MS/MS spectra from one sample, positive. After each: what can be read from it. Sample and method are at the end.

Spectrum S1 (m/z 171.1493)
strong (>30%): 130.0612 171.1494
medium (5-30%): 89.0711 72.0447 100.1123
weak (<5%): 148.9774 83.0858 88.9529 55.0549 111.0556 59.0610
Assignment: Ion C9H19N2O+, likely [M+H]+ of C9H18N2O; structure open. Much of the strong signal is not assigned to this ion. RT 4.5 min.

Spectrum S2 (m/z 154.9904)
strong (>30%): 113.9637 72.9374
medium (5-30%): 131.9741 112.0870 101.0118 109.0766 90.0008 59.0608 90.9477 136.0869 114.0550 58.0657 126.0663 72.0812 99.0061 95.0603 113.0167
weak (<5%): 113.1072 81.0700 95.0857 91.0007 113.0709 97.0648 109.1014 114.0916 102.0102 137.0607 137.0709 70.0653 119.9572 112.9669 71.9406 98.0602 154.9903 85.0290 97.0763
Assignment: Reads as iron adduct ion (FeC4H7N2O+). RT 4.5 min.

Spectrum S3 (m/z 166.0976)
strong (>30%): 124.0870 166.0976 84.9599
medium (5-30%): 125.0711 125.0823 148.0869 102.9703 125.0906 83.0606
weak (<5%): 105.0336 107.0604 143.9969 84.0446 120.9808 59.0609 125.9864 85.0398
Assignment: Ion C8H12N3O+, likely [M+H]+ of C8H11N3O; structure open. RT 4.6 min.
Peak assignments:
- 83.0606 C4H7N2+ (C4H5NO lost)
- 105.0336 C7H5O+ (CH7N3 lost)
- 124.0870 C6H10N3+ (C2H2O lost)
- 125.0711 C6H9N2O+ (C2H3N lost)
- 148.0869 C8H10N3+ (H2O lost)
- 166.0976 C8H12N3O+ (precursor)
Chance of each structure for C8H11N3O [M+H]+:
- N-(2,4-diaminophenyl)acetamide, CC(=O)Nc1ccc(N)cc1N 8%
- CC(=O)Nc1cnc(C)nc1C (in silico) 5%
- N-(2,5-dimethylpyrimidin-4-yl)acetamide, CC(=O)Nc1nc(C)ncc1C (in silico) 3%
- not listed 84%

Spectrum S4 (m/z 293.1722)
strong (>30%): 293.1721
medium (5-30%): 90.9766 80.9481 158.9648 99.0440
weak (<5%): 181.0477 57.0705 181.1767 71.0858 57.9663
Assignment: Ion C15H26NaO4+, likely [M+Na]+ of C15H26O4; structure open. RT 4.6 min.

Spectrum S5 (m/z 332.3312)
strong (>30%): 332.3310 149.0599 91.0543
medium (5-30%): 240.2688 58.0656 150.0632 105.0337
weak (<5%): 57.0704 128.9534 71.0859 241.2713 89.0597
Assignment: The ion is C23H42N+. RT 4.6 min.

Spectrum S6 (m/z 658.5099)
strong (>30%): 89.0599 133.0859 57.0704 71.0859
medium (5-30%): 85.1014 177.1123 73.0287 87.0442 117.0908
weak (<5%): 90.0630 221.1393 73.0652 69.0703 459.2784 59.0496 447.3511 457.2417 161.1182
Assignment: Tentatively C13-Alcohol-10-ethoxylate, CCCCCCCCCCCCCOCCOCCOCCOCCOCCOCCOCCOCCOCCOCCO or a related isomer (C33H68O11, [M+NH4]+). RT 4.6 min.
Peak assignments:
- 57.0704 C4H9+
- 71.0859 C5H11+
- 73.0287 C3H5O2+
- 85.1014 C6H13+
- 87.0442 C4H7O2+
- 89.0599 C4H9O2+
- 117.0908 C6H13O2+
- 133.0859 C6H13O3+
- 177.1123 C8H17O4+
- 221.1393 C10H21O5+
Chance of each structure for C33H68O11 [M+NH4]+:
- C13-Alcohol-10-ethoxylate, CCCCCCCCCCCCCOCCOCCOCCOCCOCCOCCOCCOCCOCCOCCO 38%
- CC(C)CCCCCCCCCCOCCOCCOCCOCCOCCOCCOCCOCCOCCOCCO 4%
- not listed 58%

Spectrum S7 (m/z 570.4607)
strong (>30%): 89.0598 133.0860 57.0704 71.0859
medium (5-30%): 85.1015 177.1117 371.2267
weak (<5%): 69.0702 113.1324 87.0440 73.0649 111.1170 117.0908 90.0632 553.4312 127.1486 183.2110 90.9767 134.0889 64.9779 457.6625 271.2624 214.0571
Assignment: Tentatively CCCCCCCCCCCCCOCCOCCOCCOCCOCCOCCOCCOCCO or a related isomer (C29H60O9, [M+NH4]+). RT 4.6 min.
Peak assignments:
- 57.0704 C4H9+
- 71.0859 C5H11+
- 85.1015 C6H13+
- 89.0598 C4H9O2+
- 133.0860 C6H13O3+
- 177.1117 C8H17O4+
- 371.2267 C16H35O9+ (C13H29N lost)
Chance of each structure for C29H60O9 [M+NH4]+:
- CCCCCCCCCCCCCOCCOCCOCCOCCOCCOCCOCCOCCO 41%
- CC(C)CCCCCCCCCCOCCOCCOCCOCCOCCOCCOCCOCCO 10%
- not listed 49%

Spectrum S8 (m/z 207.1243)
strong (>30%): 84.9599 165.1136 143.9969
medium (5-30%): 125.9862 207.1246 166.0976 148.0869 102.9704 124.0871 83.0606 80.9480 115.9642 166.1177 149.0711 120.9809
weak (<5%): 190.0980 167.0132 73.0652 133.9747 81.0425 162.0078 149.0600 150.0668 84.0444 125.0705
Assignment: The ion is C10H15N4O+. A better scan would help confirm this. Much of the strong signal is not assigned to this ion. RT 4.7 min.

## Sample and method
Mass spectrometer: Q Exactive
Sample: method: C18 reverse phase, positive ESI, Q Exactive; run type: blank
Tags: SEED, untargeted metabolomics, fecal
Accession: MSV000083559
